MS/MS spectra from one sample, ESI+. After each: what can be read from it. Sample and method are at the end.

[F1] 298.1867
84.045 2
84.081 3
104.107 4
121.076 4 C7H9N2+
122.071 3
122.084 7
130.050 3
133.076 8 C8H9N2+
136.062 6 C5H6N5+
148.087 12 C8H10N3+
151.086 2
161.071 3
165.089 11 C8H11N3O+•
166.073 4 C6H8N5O+
166.097 21 C8H12N3O+
176.081 3
177.033 6
178.097 19 C9H12N3O+
185.960 2
193.108 65 C9H13N4O+
194.092 8 C9H12N3O2+
195.124 4
239.113 100 C10H15N4O3+ loss of C3H9N
261.927 3
298.187 49 C13H24N5O3+ (precursor)
Assignment: Ion formula probably C13H24N5O3+. Likely class: Carboxylic acids and derivatives. Retention 19 s.
Structure candidates for C13H24N5O3 [M]+, most likely first: Diphthamide, C[N+](C)(C)C(CCc1nc(CC(N)C(=O)O)c[nH]1)C(N)=O 0.26; something else 0.74

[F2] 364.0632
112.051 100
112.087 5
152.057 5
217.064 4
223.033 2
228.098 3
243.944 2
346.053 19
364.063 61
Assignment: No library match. Formula: undetermined. Precursor loses H2O to 346.053. Small ions: 112.087 C5H10N3+, 112.051 C4H6N3O+. Retention 21 s.

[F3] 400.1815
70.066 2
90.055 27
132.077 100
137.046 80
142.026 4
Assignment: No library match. Formula: undetermined. Small ions: 90.055 C3H8NO2+. Retention 26 s.

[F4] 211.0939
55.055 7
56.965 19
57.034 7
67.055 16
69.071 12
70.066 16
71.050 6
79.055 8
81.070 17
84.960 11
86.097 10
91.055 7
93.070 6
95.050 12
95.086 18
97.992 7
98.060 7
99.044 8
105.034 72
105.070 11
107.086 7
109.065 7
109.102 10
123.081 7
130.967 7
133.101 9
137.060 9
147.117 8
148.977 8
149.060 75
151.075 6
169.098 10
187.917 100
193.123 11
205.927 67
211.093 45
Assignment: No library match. Formula: undetermined. Small ions: 109.102 C8H13+, 99.044 C5H7O2+, 95.086 C7H11+, 81.070 C6H9+, 71.050 C4H7O+, 69.071 C5H9+, 67.055 C5H7+, 57.034 C3H5O+, 55.055 C4H7+. Retention 70 s.

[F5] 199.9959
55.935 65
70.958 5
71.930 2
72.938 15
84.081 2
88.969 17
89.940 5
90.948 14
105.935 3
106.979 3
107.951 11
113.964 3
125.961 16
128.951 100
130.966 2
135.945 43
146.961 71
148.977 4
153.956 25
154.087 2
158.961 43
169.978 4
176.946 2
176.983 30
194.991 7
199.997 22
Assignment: Likely inorganic or metal-containing ion. Retention 85 s.

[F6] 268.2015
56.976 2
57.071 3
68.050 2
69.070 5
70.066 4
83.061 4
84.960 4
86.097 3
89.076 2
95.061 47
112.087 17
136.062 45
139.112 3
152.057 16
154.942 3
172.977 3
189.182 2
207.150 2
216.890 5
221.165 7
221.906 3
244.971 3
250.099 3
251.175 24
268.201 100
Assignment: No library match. Formula: undetermined. Precursor loses NH3 to 251.175. Small ions: 95.061 C5H7N2+, 86.097 C5H12N+, 83.061 C4H7N2+, 70.066 C4H8N+, 69.070 C5H9+, 57.071 C4H9+. Retention 96 s.

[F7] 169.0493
55.055 7 C4H7+
65.039 11 C5H5+
67.055 18 C5H7+
68.998 5 C3HO2+
70.066 8
71.050 8 C4H7O+ loss of C4H2O3
79.055 15 C6H7+ loss of C2H2O4
81.034 15 C5H5O+ loss of C3H4O3
81.070 29 C6H9+ loss of C2O4
84.960 6
86.956 15
86.965 6
95.050 8 C6H7O+ loss of C2H2O3
95.086 29
105.070 12
107.086 5
109.029 41 C6H5O2+ loss of C2H4O2
109.065 22
109.101 6
111.008 18 C5H3O3+ loss of C3H6O
111.044 28 C6H7O2+ loss of C2H2O2
123.081 39
123.117 7
125.060 12 C7H9O2+ loss of CO2
126.031 37 C6H6O3+•
128.020 8
133.101 6
140.995 13
141.055 100 C7H9O3+ loss of CO
150.979 5
151.075 17
151.087 6
152.034 15
152.071 6
154.026 5
169.049 60 C8H9O4+ (precursor)
Assignment: Ion C8H9O4+, likely [M+H]+ of C8H8O4; structure open. Retention 99 s.
Structure candidates for C8H8O4 [M+H]+, most likely first: 2,6-Dimethoxyquinone, COC1=CC(=O)C=C(OC)C1=O 0.13; 2,5-Dimethoxy-1,4-benzoquinone, COC1=CC(=O)C(OC)=CC1=O 0.12; 2,3-Dimethoxy-1,4-benzoquinone, COC1=C(OC)C(=O)C=CC1=O 0.06; 4,5-dimethoxycyclohexa-3,5-diene-1,2-dione, COC1=CC(=O)C(=O)C=C1OC 0.06; 3,5-dimethoxycyclohexa-3,5-diene-1,2-dione, COC1=CC(=O)C(=O)C(OC)=C1 0.05; something else 0.58

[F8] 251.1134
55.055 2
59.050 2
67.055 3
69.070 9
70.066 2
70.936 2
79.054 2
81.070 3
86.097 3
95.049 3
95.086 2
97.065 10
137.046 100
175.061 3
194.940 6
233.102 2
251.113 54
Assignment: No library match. Ranked ion formulas (unconfirmed): C11H15N4O3+ 0.80. Top candidate: [M+H]+ of C11H14N4O3. Assuming C11H15N4O3+: assigned ions: 137.046 C5H5N4O+, 97.065 C6H9O+, 69.070 C5H9+. Retention 113 s.

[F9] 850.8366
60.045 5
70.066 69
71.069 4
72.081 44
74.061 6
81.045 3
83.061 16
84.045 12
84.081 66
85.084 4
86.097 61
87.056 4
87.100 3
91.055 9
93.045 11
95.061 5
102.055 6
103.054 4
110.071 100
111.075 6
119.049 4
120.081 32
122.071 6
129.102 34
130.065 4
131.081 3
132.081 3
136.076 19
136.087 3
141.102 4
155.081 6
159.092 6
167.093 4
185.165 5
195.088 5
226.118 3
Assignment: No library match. Formula: undetermined. Small ions: 159.092 C10H11N2+, 122.071 C6H8N3+, 120.081 C8H10N+, 110.071 C5H8N3+, 102.055 C4H8NO2+, 93.045 C5H5N2+, 91.055 C7H7+, 86.097 C5H12N+, 84.081 C5H10N+, 84.045 C4H6NO+, 83.061 C4H7N2+, 74.061 C3H8NO+, 72.081 C4H10N+, 70.066 C4H8N+. Retention 144 s.

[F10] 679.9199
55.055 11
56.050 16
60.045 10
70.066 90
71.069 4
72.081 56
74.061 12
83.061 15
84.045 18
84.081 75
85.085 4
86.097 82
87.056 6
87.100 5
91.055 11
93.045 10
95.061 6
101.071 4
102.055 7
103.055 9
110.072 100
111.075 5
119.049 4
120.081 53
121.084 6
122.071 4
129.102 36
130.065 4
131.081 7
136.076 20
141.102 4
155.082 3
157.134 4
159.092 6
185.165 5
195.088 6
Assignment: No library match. Formula: undetermined. Small ions: 159.092 C10H11N2+, 131.081 C5H11N2O2+, 120.081 C8H10N+, 110.072 C5H8N3+, 103.055 C8H7+, 102.055 C4H8NO2+, 95.061 C5H7N2+, 93.045 C5H5N2+, 91.055 C7H7+, 87.056 C3H7N2O+, 86.097 C5H12N+, 84.081 C5H10N+, 84.045 C4H6NO+, 83.061 C4H7N2+, 74.061 C3H8NO+, 72.081 C4H10N+, 70.066 C4H8N+, 60.045 C2H6NO+, 56.050 C3H6N+, 55.055 C4H7+. Retention 145 s.

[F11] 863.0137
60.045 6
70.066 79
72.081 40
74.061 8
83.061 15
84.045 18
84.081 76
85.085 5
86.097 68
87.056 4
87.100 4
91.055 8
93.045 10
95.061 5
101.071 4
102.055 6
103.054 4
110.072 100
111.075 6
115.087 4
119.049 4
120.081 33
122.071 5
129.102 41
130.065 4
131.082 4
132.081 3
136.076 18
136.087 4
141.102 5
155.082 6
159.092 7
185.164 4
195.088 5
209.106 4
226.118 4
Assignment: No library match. Formula: undetermined. Small ions: 159.092 C10H11N2+, 120.081 C8H10N+, 110.072 C5H8N3+, 102.055 C4H8NO2+, 93.045 C5H5N2+, 91.055 C7H7+, 86.097 C5H12N+, 84.081 C5H10N+, 84.045 C4H6NO+, 83.061 C4H7N2+, 74.061 C3H8NO+, 72.081 C4H10N+, 70.066 C4H8N+, 60.045 C2H6NO+. Retention 146 s.

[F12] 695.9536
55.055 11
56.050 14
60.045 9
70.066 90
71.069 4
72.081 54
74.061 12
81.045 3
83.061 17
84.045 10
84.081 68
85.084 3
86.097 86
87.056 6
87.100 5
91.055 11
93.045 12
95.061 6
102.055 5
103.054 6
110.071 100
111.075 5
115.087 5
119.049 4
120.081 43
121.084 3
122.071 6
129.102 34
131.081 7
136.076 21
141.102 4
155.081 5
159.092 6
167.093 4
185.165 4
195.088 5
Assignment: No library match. Formula: undetermined. Small ions: 159.092 C10H11N2+, 131.081 C5H11N2O2+, 122.071 C6H8N3+, 120.081 C8H10N+, 115.087 C5H11N2O+, 110.071 C5H8N3+, 103.054 C8H7+, 102.055 C4H8NO2+, 95.061 C5H7N2+, 93.045 C5H5N2+, 91.055 C7H7+, 87.056 C3H7N2O+, 86.097 C5H12N+, 84.081 C5H10N+, 84.045 C4H6NO+, 83.061 C4H7N2+, 74.061 C3H8NO+, 72.081 C4H10N+, 70.066 C4H8N+, 60.045 C2H6NO+, 56.050 C3H6N+, 55.055 C4H7+. Retention 146 s.

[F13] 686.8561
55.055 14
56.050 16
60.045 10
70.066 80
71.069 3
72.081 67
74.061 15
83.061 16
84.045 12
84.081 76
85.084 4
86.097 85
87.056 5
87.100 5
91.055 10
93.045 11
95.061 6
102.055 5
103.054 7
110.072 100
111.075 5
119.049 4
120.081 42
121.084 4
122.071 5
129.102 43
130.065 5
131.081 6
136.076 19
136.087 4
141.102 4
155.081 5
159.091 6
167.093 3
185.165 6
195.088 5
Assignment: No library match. Formula: undetermined. Small ions: 159.091 C10H11N2+, 131.081 C5H11N2O2+, 120.081 C8H10N+, 110.072 C5H8N3+, 103.054 C8H7+, 102.055 C4H8NO2+, 95.061 C5H7N2+, 93.045 C5H5N2+, 91.055 C7H7+, 87.056 C3H7N2O+, 86.097 C5H12N+, 84.081 C5H10N+, 84.045 C4H6NO+, 83.061 C4H7N2+, 74.061 C3H8NO+, 72.081 C4H10N+, 70.066 C4H8N+, 60.045 C2H6NO+, 56.050 C3H6N+, 55.055 C4H7+. Retention 148 s.

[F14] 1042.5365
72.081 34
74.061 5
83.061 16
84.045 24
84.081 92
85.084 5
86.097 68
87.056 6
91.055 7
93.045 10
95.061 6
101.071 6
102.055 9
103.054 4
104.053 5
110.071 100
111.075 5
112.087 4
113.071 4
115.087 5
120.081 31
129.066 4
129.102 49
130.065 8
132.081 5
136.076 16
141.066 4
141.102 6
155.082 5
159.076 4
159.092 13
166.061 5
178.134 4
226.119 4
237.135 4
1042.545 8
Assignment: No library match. Formula: undetermined. Small ions: 159.092 C10H11N2+, 132.081 C9H10N+, 130.065 C9H8N+, 120.081 C8H10N+, 115.087 C5H11N2O+, 110.071 C5H8N3+, 102.055 C4H8NO2+, 101.071 C4H9N2O+, 95.061 C5H7N2+, 93.045 C5H5N2+, 91.055 C7H7+, 87.056 C3H7N2O+, 86.097 C5H12N+, 84.081 C5H10N+, 84.045 C4H6NO+, 83.061 C4H7N2+, 74.061 C3H8NO+, 72.081 C4H10N+. Retention 148 s.

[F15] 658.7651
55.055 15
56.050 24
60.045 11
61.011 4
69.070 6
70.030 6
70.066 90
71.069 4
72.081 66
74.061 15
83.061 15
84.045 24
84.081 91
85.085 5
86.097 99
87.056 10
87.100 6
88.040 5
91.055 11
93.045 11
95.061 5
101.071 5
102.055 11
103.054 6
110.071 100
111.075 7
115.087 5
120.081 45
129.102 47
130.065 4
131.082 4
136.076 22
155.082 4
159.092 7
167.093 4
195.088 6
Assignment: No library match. Formula: undetermined. Small ions: 159.092 C10H11N2+, 120.081 C8H10N+, 110.071 C5H8N3+, 103.054 C8H7+, 102.055 C4H8NO2+, 95.061 C5H7N2+, 93.045 C5H5N2+, 91.055 C7H7+, 87.056 C3H7N2O+, 86.097 C5H12N+, 84.081 C5H10N+, 84.045 C4H6NO+, 83.061 C4H7N2+, 74.061 C3H8NO+, 72.081 C4H10N+, 70.066 C4H8N+, 70.030 C3H4NO+, 69.070 C5H9+, 60.045 C2H6NO+, 56.050 C3H6N+, 55.055 C4H7+. Retention 148 s.

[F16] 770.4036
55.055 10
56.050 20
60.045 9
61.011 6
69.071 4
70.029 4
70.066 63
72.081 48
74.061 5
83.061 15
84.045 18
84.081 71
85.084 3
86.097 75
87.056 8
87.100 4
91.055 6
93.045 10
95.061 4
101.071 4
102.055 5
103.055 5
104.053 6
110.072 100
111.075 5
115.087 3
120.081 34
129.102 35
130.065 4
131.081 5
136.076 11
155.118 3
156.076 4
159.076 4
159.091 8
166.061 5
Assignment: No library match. Formula: undetermined. Small ions: 159.091 C10H11N2+, 120.081 C8H10N+, 110.072 C5H8N3+, 93.045 C5H5N2+, 91.055 C7H7+, 87.056 C3H7N2O+, 86.097 C5H12N+, 84.081 C5H10N+, 84.045 C4H6NO+, 83.061 C4H7N2+, 74.061 C3H8NO+, 72.081 C4H10N+, 70.066 C4H8N+, 60.045 C2H6NO+, 56.050 C3H6N+, 55.055 C4H7+. Retention 149 s.

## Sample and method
Organism or sample type: Golden Syrian hamster
Acquired on: Q Exactive Plus
Study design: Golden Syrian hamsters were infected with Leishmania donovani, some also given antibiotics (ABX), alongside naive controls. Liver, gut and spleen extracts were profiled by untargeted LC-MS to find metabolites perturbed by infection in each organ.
Health: uninfected
Treatment: antibiotics
Method: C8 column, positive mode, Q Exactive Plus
Material: spleen
Dataset: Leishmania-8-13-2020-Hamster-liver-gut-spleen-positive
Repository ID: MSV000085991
